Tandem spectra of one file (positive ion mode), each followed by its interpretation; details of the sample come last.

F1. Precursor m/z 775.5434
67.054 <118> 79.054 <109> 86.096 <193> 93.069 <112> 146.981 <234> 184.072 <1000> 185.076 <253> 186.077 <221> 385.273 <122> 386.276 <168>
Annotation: Ion C45H77NO7P+, likely [M+H]+ of C45H76NO7P; structure open. Likely class: Glycerophospholipids. The selected precursor is its M+1 isotope peak. Retention time: 858 s.

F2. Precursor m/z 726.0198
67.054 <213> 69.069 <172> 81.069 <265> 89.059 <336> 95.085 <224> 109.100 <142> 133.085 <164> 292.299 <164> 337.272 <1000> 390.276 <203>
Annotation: Fragments with one fitting formula: 133.085 C6H13O3+, 109.100 C8H13+, 95.085 C7H11+, 89.059 C4H9O2+, 81.069 C6H9+, 69.069 C5H9+, 67.054 C5H7+. Retention time: 891 s.

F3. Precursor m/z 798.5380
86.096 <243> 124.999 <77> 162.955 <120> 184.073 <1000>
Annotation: A weak lead: PC 34:1, C42H82NO8P, [M+K]+. This ion alone may not settle the call. Retention time: 879 s.
Peaks:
  162.955 C2H5KO4P+
  86.096 C5H12N+

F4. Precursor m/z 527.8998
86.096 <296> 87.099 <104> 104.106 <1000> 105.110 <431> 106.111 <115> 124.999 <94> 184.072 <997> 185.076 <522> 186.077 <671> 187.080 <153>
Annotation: Fragments with one fitting formula: 104.106 C5H14NO+, 86.096 C5H12N+. Retention time: 820 s.

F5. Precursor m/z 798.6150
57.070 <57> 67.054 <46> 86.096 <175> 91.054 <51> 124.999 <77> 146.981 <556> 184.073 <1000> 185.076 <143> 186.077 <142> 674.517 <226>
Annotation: Fragments with one fitting formula: 91.054 C7H7+, 86.096 C5H12N+, 57.070 C4H9+. Retention time: 885 s.

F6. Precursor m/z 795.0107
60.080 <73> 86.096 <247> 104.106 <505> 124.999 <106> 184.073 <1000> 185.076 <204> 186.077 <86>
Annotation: Fragments with one fitting formula: 104.106 C5H14NO+, 86.096 C5H12N+, 60.080 C3H10N+. Retention time: 799 s.

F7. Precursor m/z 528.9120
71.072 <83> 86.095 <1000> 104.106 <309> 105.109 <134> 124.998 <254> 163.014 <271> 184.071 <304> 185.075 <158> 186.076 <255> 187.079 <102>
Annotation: Fragments with one fitting formula: 104.106 C5H14NO+, 86.095 C5H12N+. Retention time: 820 s.

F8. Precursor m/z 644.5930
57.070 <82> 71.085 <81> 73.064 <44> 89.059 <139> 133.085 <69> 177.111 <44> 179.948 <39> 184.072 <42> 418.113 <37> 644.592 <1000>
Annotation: Likely the lipid Cer 40:1;O2 (C40H79NO3, [M+Na]+). This ion alone may not settle the call. Retention time: 854 s.
Peaks:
  644.592 C40H79NNaO3+ precursor
  73.064 C4H9O+
  71.085 C5H11+
  57.070 C4H9+

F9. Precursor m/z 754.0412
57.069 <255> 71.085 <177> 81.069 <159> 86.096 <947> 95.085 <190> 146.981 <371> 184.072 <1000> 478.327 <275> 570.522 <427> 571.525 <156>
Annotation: Fragments with one fitting formula: 95.085 C7H11+, 86.096 C5H12N+, 81.069 C6H9+, 71.085 C5H11+, 57.069 C4H9+. Retention time: 850 s.

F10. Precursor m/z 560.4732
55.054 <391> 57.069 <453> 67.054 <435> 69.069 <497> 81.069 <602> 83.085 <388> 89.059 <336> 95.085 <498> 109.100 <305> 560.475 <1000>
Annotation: Fragments with one fitting formula: 109.100 C8H13+, 95.085 C7H11+, 89.059 C4H9O2+, 83.085 C6H11+, 81.069 C6H9+, 69.069 C5H9+, 67.054 C5H7+, 57.069 C4H9+, 55.054 C4H7+. Retention time: 857 s.

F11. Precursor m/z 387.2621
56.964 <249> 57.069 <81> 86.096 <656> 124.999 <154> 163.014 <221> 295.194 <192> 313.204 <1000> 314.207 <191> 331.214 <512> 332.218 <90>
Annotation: Reads as metal adduct ion. Retention time: 847 s.

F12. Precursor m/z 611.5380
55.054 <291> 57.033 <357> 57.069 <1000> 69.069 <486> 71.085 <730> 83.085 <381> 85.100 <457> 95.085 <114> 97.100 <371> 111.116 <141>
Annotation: Tentative composition C41H71O3+. This ion alone may not settle the call. Retention time: 891 s.
Peaks:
  111.116 C8H15+
  97.100 C7H13+
  95.085 C7H11+
  85.100 C6H13+
  83.085 C6H11+
  71.085 C5H11+
  69.069 C5H9+
  57.069 C4H9+
  57.033 C3H5O+
  55.054 C4H7+

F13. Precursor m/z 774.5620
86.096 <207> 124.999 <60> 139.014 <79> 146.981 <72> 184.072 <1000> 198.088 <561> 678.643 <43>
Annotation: Ion C42H81NO9P+, likely [M+H]+ of C42H80NO9P; structure open. Likely class: Glycerophospholipids. Retention time: 878 s.
Peaks:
  198.088 C6H17NO4P+
  184.072 C5H15NO4P+
  139.014 C3H8O4P+
  124.999 C2H6O4P+
  86.096 C5H12N+

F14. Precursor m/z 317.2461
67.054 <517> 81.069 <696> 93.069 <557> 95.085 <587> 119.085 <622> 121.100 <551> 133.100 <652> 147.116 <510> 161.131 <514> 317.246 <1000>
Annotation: A weak lead: FA 20:5 methyl ester, C21H32O2, [M+H]+. Retention time: 848 s.
Peaks:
  317.246 C21H33O2+ precursor
  161.131 C12H17+
  147.116 C11H15+
  133.100 C10H13+
  121.100 C9H13+
  119.085 C9H11+
  95.085 C7H11+
  93.069 C7H9+
  81.069 C6H9+
  67.054 C5H7+

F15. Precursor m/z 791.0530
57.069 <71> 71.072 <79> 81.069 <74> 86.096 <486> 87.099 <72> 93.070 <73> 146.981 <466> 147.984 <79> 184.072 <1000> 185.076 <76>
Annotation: Fragments with one fitting formula: 93.070 C7H9+, 86.096 C5H12N+, 81.069 C6H9+, 57.069 C4H9+. Retention time: 827 s.

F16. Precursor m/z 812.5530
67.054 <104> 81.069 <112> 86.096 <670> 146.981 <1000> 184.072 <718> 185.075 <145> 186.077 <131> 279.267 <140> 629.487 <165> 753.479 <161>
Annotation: Likely the lipid PC O-38:7 (C46H80NO7P, [M+Na]+). Retention time: 810 s.
Peaks:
  753.479 C43H71NaO7P+
  279.267 C19H35O+
  146.981 C2H5NaO4P+
  86.096 C5H12N+
  81.069 C6H9+
  67.054 C5H7+

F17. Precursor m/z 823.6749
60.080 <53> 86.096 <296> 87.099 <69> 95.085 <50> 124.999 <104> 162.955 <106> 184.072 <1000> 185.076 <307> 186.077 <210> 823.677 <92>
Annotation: Fragments with one fitting formula: 86.096 C5H12N+, 60.080 C3H10N+. Retention time: 815 s.

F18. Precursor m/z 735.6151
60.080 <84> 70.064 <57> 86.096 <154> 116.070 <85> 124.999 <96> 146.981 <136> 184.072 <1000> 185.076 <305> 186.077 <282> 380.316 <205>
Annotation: Fragments with one fitting formula: 116.070 C5H10NO2+, 86.096 C5H12N+, 70.064 C4H8N+, 60.080 C3H10N+. Retention time: 837 s.

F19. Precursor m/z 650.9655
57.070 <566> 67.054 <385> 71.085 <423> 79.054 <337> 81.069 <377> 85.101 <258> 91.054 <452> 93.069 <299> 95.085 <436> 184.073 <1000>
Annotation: Fragments with one fitting formula: 95.085 C7H11+, 93.069 C7H9+, 91.054 C7H7+, 85.101 C6H13+, 81.069 C6H9+, 79.054 C6H7+, 71.085 C5H11+, 67.054 C5H7+, 57.070 C4H9+. Retention time: 894 s.

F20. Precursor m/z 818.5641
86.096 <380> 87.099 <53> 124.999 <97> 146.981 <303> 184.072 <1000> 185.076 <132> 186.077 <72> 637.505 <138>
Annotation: Ion C47H81NO8P+, likely [M+H]+ of C47H80NO8P; structure open. Likely class: Glycerophospholipids. Retention time: 845 s.
Peaks:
  184.072 C5H15NO4P+
  124.999 C2H6O4P+
  86.096 C5H12N+

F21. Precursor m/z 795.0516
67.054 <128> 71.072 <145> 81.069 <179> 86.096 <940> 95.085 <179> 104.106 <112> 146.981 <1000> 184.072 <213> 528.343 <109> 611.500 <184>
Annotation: Fragments with one fitting formula: 104.106 C5H14NO+, 95.085 C7H11+, 86.096 C5H12N+, 81.069 C6H9+, 67.054 C5H7+. Retention time: 830 s.

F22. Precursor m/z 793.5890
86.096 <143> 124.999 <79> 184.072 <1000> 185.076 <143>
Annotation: A weak lead: PC O-38:6, C46H82NO7P, [M+H]+. The selected precursor is its M+1 isotope peak. Retention time: 812 s.

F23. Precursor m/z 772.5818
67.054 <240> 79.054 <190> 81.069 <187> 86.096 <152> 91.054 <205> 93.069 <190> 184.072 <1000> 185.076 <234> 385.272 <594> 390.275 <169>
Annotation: Tentative composition C43H83NO8P+. Retention time: 846 s.
Peaks:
  184.072 C5H15NO4P+
  93.069 C7H9+
  91.054 C7H7+
  86.096 C5H12N+
  81.069 C6H9+
  79.054 C6H7+
  67.054 C5H7+

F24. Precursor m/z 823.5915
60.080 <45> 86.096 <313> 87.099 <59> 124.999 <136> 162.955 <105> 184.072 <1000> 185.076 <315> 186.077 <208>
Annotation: Likely the lipid PC 38:6 (C46H80NO8P, [M+NH4]+). Retention time: 817 s.
Peaks:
  184.072 C5H15NO4P+
  124.999 C2H6O4P+
  86.096 C5H12N+
  60.080 C3H10N+

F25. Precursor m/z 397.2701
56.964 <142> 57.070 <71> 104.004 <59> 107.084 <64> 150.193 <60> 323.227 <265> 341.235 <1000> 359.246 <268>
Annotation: Tentative composition C21H42KO4+. This ion alone may not settle the call. Some main peaks are unassigned, so the spectrum may be mixed. Retention time: 851 s.

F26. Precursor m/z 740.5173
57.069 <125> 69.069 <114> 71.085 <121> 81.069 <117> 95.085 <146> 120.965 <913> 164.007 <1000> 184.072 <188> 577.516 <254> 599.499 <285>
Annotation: Tentative composition C39H76NNaO8P+. Likely class: Glycerophospholipids. Retention time: 880 s.
Peaks:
  577.516 C37H69O4+
  164.007 C2H8NNaO4P+
  95.085 C7H11+
  81.069 C6H9+
  71.085 C5H11+
  69.069 C5H9+
  57.069 C4H9+

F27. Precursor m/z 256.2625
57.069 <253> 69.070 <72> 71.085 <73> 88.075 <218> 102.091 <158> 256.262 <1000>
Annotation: Likely 4-Dodecylmorpholine, CCCCCCCCCCCCN1CCOCC1 or a close isomer (C16H33NO, [M+H]+). Likely class: Organonitrogen compounds. Retention time: 874 s.
Chance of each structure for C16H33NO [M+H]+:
  4-Dodecylmorpholine, CCCCCCCCCCCCN1CCOCC1 (0.77)
  Palmitamide, CCCCCCCCCCCCCCCC(N)=O (0.10)
  other (0.13)
Peaks:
  256.262 C16H34NO+ precursor
  102.091 C5H12NO+
  88.075 C4H10NO+
  71.085 C5H11+
  69.070 C5H9+
  57.069 C4H9+

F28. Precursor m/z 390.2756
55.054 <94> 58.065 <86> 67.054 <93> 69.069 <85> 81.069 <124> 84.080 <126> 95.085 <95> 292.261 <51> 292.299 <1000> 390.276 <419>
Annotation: The ion is C20H41NO4P+. Retention time: 867 s.

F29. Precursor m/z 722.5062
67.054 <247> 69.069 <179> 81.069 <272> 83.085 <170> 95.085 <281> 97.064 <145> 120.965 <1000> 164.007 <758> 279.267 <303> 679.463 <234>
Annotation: The ion is C39H74NNaO7P+. Likely class: Glycerophospholipids. Retention time: 855 s.
Peaks:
  679.463 C37H69NaO7P+
  164.007 C2H8NNaO4P+
  97.064 C6H9O+
  95.085 C7H11+
  83.085 C6H11+
  81.069 C6H9+
  69.069 C5H9+
  67.054 C5H7+

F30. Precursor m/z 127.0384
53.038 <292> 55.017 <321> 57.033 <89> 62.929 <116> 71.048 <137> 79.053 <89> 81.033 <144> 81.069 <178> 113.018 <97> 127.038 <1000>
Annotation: The ion is C6H7O3+. Retention time: 836 s.

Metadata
Sample origin: Homo sapiens
MS platform: Orbitrap Fusion Lumos
Study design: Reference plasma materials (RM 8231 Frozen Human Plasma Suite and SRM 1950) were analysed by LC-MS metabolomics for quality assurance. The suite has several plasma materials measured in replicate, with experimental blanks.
Extract: cold ethanol protein precipitation
Material: plasma (NIST RM 8231 suite)
Group: suite 2 material B
Method: C18 HSS T3, positive mode
Dataset: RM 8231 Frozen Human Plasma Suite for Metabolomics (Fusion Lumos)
